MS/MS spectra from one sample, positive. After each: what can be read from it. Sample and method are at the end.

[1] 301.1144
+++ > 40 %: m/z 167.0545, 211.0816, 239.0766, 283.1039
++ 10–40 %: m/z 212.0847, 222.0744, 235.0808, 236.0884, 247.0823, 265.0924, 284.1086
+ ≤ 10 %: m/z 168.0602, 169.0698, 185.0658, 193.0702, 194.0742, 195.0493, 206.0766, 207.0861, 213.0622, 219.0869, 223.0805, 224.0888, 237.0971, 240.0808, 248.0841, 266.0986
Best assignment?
Reads as calcium adduct ion (CaC7H23N3O7+). A better scan would help confirm this. (p = 0.71). It comes off at 3.9 min.

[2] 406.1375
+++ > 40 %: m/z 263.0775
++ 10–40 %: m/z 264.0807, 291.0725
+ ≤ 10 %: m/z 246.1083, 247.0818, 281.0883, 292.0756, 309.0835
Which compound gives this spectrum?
Tentative composition C22H20N3O5+. (p = 0.63). It comes off at 6.6 min.
Assigned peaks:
  309.0835 = C17H13N2O4+ loss of C5H7NO
Candidates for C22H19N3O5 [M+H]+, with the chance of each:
  O=C(O)C1CCCN1C(=O)c1cc2c([nH]c3ccccc32)c(-c2ccc(CO)o2)n1 (in silico) (0.19)
  not listed (0.81)

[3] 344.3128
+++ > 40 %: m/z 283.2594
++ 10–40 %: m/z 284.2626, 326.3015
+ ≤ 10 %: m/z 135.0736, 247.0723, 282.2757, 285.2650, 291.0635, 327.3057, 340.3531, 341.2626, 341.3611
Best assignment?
The ion is C20H42NO3+. Much of the strong signal is not assigned to this ion. It comes off at 10.5 min.

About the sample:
Sample origin: Aspergillus niger
Instrument: impact II
Study design: Aspergillus niger ATCC 1015 was grown in three different media (YPD, AF6 and EG:JM) to compare its metabolite profiles.
Medium: YPD
Strain: ATCC 1015
Study: Aspergillus niger ATCC 1015 in different media
Keywords: Aspergillus niger ATCC 1015, Aspergillus
Repository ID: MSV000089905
